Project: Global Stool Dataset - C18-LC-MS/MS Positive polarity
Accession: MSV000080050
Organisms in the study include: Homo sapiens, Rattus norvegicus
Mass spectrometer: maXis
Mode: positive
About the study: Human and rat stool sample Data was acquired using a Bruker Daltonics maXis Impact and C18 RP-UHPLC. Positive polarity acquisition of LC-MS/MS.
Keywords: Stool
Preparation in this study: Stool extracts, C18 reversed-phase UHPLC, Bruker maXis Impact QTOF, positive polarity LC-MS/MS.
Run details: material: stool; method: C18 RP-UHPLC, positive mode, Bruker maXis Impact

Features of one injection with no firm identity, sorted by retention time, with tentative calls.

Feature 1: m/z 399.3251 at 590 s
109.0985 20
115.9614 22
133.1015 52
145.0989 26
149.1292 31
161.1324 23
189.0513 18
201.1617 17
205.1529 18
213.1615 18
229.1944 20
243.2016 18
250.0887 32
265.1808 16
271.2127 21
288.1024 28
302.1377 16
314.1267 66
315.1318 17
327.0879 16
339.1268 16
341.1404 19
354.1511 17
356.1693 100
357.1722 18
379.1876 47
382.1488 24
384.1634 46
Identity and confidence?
Ion formula probably C27H43O2+. Some main peaks are unassigned, so the spectrum may be mixed.

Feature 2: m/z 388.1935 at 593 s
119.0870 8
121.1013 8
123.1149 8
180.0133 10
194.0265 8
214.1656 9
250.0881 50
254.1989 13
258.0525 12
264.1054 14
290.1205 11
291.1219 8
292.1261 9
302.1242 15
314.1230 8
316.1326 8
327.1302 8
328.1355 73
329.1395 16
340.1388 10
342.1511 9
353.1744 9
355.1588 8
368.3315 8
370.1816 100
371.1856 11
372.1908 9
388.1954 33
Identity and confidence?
C22H30NO3S+; most likely C22H29NO3S as [M+H]+. No structure assigned. (p = 0.74).
Possible structures for C22H29NO3S [M+H]+ (probability): 39% CCCCC1(CC)CS(=O)(=O)c2ccc(N)cc2C(c2ccccc2)C1O; 5% CCCC1(CCC)CS(=O)(=O)c2ccc(N)cc2C(c2ccccc2)C1O; 56% none of these
Annotated peaks: m/z 388.1954 precursor; m/z 370.1816 C22H28NO2S+ (H2O lost); m/z 342.1511 C20H24NO2S+ (C2H6O lost); m/z 328.1355 C19H22NO2S+ (C3H8O lost); m/z 290.1205 C16H20NO2S+ (C6H10O lost); m/z 264.1054 C14H18NO2S+; m/z 250.0881 C13H16NO2S+; m/z 194.0265 C9H8NO2S+; m/z 121.1013 C9H13+

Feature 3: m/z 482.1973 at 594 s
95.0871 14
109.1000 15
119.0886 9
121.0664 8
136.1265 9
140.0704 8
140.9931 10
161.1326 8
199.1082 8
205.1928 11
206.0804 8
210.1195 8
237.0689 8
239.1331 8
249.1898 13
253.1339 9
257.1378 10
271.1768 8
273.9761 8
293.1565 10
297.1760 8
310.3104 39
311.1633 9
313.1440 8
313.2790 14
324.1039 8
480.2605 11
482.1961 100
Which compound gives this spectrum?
Fragments with one fitting formula: 161.1326 C12H17+, 140.0704 C7H10NO2+, 109.1000 C8H13+.

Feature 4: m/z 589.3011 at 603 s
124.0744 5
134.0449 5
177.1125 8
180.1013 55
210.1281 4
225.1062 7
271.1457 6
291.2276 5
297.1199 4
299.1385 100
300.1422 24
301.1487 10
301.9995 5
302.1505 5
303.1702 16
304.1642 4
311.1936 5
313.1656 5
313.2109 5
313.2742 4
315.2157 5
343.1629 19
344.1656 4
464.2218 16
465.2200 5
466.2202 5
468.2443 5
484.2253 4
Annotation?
Tentatively C=CC1=C(C)C(Cc2[nH]c(Cc3[nH]c(C=C4NC(=O)C(C)=C4CC)c(C)c3CCC(=O)O)c(CCC(=O)O)c2C)NC1=O or a related isomer (C33H40N4O6, [M+H]+). Likely class: Tetrapyrroles and derivatives. (p = 0.50).
Annotated peaks: m/z 466.2202 C27H32NO6+; m/z 464.2218 C31H30NO3+; m/z 343.1629 C19H23N2O4+; m/z 313.2109 C16H29N2O4+; m/z 313.1656 C17H21N4O2+; m/z 311.1936 C16H27N2O4+; m/z 304.1642 C16H22N3O3+; m/z 303.1702 C17H23N2O3+; m/z 301.1487 C12H21N4O5+; m/z 299.1385 C17H19N2O3+; m/z 291.2276 C14H31N2O4+; m/z 271.1457 C21H19+; m/z 225.1062 C7H17N2O6+; m/z 210.1281 C15H16N+; m/z 180.1013 C10H14NO2+; m/z 134.0449 C4H8NO4+; m/z 124.0744 C7H10NO+

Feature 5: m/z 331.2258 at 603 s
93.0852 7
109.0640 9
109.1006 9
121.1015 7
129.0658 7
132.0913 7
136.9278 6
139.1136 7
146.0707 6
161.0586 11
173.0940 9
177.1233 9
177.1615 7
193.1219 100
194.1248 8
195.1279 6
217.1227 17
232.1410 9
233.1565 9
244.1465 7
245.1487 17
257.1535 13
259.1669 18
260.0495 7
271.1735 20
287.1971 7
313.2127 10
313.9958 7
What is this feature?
C21H31O3+; most likely C21H30O3 as [M+H]+. No structure assigned. (p = 0.78).
Possible structures for C21H30O3 [M+H]+ (probability): 6% CCCCCc1cc(O)c2c(c1)OC(C)(CCC1OC1(C)C)C=C2; 4% 7-Hydroxycannabidiol, C=C(C)C1CCC(CO)=CC1c1c(O)cc(CCCCC)cc1O; 4% C=C(C)C(O)CCC1(C)C=Cc2c(O)cc(CCCCC)cc2O1; 86% none of these
Annotated peaks: m/z 259.1669 C17H23O2+ (C4H8O lost); m/z 257.1535 C17H21O2+ (C4H10O lost); m/z 217.1227 C14H17O2+; m/z 193.1219 C12H17O2+; m/z 161.0586 C10H9O2+; m/z 121.1015 C9H13+; m/z 109.1006 C8H13+; m/z 109.0640 C7H9O+

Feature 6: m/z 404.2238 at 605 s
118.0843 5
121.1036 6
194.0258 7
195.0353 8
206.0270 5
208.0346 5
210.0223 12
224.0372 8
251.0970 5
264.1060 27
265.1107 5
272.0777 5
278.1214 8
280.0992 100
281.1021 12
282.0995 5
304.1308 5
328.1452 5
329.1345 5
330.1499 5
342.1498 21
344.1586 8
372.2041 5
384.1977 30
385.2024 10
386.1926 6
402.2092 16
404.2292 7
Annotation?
Ranked ion formulas (unconfirmed): C23H34NO3S+ 0.19.

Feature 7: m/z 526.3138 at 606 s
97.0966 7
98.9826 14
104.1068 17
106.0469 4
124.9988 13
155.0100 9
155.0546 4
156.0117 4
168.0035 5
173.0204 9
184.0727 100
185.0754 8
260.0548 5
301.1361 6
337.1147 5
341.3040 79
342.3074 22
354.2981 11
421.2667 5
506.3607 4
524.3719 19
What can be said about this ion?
A weak lead: LPS 18:0, C24H48NO9P, [M+H]+. (p = 0.55).
Annotated peaks: m/z 354.2981 C21H40NO3+; m/z 341.3040 C21H41O3+; m/z 184.0727 C5H15NO4P+; m/z 173.0204 C3H10O6P+; m/z 155.0546 C4H11O6+; m/z 155.0100 C3H8O5P+; m/z 124.9988 C2H6O4P+; m/z 104.1068 C5H14NO+

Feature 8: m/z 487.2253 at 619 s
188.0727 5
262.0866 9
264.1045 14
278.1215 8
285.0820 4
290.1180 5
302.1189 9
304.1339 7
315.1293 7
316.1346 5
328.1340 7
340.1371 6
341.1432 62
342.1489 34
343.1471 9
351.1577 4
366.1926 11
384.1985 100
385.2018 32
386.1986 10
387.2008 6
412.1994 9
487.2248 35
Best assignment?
Ranked ion formulas (unconfirmed): C26H35N2O5S+ 0.21.

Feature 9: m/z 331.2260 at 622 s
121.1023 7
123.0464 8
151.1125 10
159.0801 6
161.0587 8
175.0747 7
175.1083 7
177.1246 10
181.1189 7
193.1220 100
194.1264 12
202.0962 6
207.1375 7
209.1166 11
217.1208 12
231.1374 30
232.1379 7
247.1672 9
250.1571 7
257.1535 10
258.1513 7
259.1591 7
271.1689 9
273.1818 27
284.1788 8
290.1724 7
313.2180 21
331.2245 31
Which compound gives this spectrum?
C21H31O3+; most likely C21H30O3 as [M+H]+. No structure assigned. (p = 0.74).
Annotated peaks: m/z 331.2245 precursor; m/z 271.1689 C18H23O2+ (C3H8O lost); m/z 257.1535 C17H21O2+ (C4H10O lost); m/z 247.1672 C16H23O2+ (C5H8O lost); m/z 231.1374 C15H19O2+; m/z 217.1208 C14H17O2+; m/z 209.1166 C12H17O3+; m/z 207.1375 C13H19O2+; m/z 193.1220 C12H17O2+; m/z 175.0747 C11H11O2+; m/z 161.0587 C10H9O2+; m/z 159.0801 C11H11O+

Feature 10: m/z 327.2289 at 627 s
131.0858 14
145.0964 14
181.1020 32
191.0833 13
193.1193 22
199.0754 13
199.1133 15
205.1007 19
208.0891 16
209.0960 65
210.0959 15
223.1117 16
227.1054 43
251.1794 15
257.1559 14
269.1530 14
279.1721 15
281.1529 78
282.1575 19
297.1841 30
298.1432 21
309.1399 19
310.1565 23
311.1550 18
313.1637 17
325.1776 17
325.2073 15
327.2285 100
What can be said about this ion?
Ion formula probably C20H32NaO2+. A better scan would help confirm this. Some main peaks are unassigned, so the spectrum may be mixed.

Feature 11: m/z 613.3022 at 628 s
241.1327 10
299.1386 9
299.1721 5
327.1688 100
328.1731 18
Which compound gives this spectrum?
Ion formula probably C35H41N4O6+. Likely class: Tetrapyrroles and derivatives. (p = 0.83).
Annotated peaks: m/z 327.1688 C19H23N2O3+; m/z 299.1386 C17H19N2O3+; m/z 241.1327 C15H17N2O+

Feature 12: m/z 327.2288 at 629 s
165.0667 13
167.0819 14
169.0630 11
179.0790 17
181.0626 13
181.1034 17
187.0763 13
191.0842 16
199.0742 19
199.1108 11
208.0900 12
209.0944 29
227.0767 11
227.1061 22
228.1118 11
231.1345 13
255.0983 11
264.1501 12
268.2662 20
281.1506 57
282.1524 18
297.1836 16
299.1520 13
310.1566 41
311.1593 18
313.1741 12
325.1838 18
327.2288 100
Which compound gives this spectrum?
Ion formula probably C20H32NaO2+. A better scan would help confirm this. Some main peaks are unassigned, so the spectrum may be mixed.

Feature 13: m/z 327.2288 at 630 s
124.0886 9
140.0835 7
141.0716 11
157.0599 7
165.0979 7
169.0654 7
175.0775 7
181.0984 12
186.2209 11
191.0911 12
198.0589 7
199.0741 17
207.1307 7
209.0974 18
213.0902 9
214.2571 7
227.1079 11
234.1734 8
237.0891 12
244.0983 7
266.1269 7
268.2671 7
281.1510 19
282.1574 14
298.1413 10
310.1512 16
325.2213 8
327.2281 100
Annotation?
Ion formula probably C20H32NaO2+. A better scan would help confirm this.

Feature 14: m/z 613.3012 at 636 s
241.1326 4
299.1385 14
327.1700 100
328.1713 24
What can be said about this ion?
Ion formula probably C35H41N4O6+. Likely class: Tetrapyrroles and derivatives. (p = 0.83).
Annotated peaks: m/z 327.1700 C19H23N2O3+; m/z 299.1385 C17H19N2O3+; m/z 241.1326 C15H17N2O+

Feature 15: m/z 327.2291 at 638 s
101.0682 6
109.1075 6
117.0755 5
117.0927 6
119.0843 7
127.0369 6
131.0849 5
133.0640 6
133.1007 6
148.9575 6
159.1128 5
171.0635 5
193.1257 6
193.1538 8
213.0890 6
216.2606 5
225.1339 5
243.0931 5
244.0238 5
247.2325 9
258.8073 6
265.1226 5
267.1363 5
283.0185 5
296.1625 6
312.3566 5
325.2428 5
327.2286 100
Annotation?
Ion formula probably C20H32NaO2+. A better scan would help confirm this.
